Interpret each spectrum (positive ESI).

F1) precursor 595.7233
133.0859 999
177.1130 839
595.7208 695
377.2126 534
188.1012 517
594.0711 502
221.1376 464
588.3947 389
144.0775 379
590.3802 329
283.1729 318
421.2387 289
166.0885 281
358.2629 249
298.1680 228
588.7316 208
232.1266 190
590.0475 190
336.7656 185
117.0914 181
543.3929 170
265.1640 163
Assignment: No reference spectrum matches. Formula: undetermined. Small ions: 117.0914 C6H13O2+. Observed at 8.8 min.

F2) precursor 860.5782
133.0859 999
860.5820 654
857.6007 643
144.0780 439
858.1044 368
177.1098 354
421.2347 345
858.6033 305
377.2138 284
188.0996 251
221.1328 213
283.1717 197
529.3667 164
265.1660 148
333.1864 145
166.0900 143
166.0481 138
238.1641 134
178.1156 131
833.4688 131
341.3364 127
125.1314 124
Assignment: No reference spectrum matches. Formula: undetermined. Small ions: 125.1314 C9H17+. Observed at 8.8 min.

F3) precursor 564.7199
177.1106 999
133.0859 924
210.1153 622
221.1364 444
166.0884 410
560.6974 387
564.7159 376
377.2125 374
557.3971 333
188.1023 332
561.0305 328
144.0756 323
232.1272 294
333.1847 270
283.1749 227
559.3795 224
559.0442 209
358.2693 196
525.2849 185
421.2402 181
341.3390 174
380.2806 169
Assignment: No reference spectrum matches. Formula: undetermined. Small ions: 144.0756 C5H10N3O2+. Observed at 8.9 min.

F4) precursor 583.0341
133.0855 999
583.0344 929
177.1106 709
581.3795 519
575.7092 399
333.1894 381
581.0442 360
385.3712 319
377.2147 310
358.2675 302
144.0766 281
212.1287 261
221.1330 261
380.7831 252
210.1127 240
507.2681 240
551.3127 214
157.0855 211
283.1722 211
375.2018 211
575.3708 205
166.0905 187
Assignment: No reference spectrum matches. Formula: undetermined. Small ions: 157.0855 C8H13O3+. Observed at 8.9 min.

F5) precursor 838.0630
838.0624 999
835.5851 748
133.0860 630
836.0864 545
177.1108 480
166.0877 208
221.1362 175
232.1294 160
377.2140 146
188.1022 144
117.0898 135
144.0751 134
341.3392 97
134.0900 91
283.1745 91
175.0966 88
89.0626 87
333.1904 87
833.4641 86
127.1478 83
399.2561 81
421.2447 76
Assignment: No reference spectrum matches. Formula: undetermined. Small ions: 127.1478 C9H19+. Observed at 8.9 min.

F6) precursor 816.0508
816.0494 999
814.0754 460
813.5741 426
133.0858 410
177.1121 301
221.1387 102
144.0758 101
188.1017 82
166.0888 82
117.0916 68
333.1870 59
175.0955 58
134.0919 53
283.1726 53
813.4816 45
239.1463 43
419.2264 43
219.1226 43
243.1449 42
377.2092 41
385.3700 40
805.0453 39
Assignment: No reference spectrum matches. Formula: undetermined. Small ions: 144.0758 C5H10N3O2+. Observed at 8.9 min.

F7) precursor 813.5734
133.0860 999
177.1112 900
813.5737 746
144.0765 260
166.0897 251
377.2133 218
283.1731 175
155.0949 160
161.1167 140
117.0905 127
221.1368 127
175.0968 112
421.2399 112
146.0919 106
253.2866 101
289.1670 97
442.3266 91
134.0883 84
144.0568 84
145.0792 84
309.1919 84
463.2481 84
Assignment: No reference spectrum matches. Formula: undetermined. Small ions: 161.1167 C8H17O3+, 146.0919 C5H12N3O2+. Observed at 8.9 min.

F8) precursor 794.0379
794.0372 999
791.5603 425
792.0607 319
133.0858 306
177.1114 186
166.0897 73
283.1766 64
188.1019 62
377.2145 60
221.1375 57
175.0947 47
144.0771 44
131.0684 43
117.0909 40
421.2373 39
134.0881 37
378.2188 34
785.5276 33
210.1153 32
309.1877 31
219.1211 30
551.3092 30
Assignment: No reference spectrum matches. Formula: undetermined. Small ions: 117.0909 C6H13O2+. Observed at 8.9 min.

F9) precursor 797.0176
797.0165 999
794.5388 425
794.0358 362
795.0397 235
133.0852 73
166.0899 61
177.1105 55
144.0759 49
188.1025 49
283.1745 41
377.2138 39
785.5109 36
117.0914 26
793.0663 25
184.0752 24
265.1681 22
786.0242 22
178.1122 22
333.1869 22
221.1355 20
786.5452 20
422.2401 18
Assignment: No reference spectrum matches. Formula: undetermined. Small ions: 144.0759 C5H10N3O2+, 117.0914 C6H13O2+. Observed at 8.9 min.

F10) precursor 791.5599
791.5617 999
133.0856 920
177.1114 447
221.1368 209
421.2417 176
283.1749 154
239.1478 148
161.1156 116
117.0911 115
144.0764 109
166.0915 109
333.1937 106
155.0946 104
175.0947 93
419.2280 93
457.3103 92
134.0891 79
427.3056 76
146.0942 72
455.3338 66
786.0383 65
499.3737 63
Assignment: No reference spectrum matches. Formula: undetermined. Small ions: 117.0911 C6H13O2+. Observed at 8.9 min.

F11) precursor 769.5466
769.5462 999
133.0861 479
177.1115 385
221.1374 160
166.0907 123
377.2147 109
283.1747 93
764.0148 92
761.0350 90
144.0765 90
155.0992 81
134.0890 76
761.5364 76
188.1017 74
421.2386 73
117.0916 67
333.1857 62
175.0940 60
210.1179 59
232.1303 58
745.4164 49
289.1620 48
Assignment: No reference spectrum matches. Formula: undetermined. Observed at 8.9 min.

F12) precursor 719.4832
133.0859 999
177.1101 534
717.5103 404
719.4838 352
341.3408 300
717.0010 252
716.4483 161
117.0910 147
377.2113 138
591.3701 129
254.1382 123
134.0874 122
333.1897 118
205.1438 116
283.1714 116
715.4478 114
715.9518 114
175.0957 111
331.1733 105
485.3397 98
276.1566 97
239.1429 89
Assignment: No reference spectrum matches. Formula: undetermined. Small ions: 117.0910 C6H13O2+. Observed at 9.0 min.

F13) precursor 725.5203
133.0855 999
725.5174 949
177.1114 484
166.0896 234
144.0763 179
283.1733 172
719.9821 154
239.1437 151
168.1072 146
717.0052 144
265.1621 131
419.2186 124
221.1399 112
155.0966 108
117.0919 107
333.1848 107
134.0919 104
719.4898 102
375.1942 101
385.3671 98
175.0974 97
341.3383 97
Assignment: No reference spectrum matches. Formula: undetermined. Small ions: 144.0763 C5H10N3O2+. Observed at 9.0 min.

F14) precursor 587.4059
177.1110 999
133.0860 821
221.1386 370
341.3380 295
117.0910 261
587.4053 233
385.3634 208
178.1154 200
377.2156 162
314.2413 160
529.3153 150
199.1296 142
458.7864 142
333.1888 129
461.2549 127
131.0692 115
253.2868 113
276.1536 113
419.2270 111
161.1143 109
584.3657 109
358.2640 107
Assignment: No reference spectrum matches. Formula: undetermined. Small ions: 117.0910 C6H13O2+. Observed at 9.2 min.

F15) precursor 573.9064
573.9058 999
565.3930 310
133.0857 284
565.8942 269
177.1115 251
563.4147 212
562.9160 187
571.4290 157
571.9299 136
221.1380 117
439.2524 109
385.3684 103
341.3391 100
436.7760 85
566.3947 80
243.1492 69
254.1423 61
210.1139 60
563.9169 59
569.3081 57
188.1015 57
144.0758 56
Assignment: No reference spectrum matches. Formula: undetermined. Small ions: 144.0758 C5H10N3O2+. Observed at 9.2 min.

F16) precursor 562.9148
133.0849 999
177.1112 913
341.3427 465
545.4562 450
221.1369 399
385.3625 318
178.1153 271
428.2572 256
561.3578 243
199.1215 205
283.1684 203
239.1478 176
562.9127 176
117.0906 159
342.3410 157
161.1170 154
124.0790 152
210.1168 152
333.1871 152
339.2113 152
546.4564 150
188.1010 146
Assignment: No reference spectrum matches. Formula: undetermined. Small ions: 161.1170 C8H17O3+, 117.0906 C6H13O2+. Observed at 9.2 min.

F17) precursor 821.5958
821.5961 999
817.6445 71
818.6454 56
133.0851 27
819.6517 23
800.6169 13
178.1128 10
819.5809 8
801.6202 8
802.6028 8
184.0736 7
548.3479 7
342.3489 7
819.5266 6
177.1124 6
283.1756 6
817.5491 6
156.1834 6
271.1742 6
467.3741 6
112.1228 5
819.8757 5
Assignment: The ion is C42H86NaO13+. Another ion of the same compound would help confirm this. Observed at 9.4 min.

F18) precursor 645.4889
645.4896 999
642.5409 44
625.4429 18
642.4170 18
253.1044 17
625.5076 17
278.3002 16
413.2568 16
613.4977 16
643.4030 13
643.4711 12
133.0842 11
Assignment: The ion is C34H70NaO9+. Another ion of the same compound would help confirm this. Observed at 9.5 min.

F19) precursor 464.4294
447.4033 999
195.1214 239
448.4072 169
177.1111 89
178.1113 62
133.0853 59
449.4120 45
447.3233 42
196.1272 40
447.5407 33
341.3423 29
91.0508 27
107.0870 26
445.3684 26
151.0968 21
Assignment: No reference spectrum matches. Formula: undetermined. Losses from the precursor: NH3 to 447.4033. Observed at 9.7 min.

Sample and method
Organism: Alcyonacea (coral)
Acquired on: maXis 4G
Study design: Extracts of coral samples and some cyanobacterial collections were profiled by LC-MS/MS for a GNPS molecular networking survey.
Preparation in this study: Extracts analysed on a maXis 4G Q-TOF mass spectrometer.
Run details: method: maXis 4G, LC-MS/MS; material: coral extract
Study: SIO coral
Tags: coral
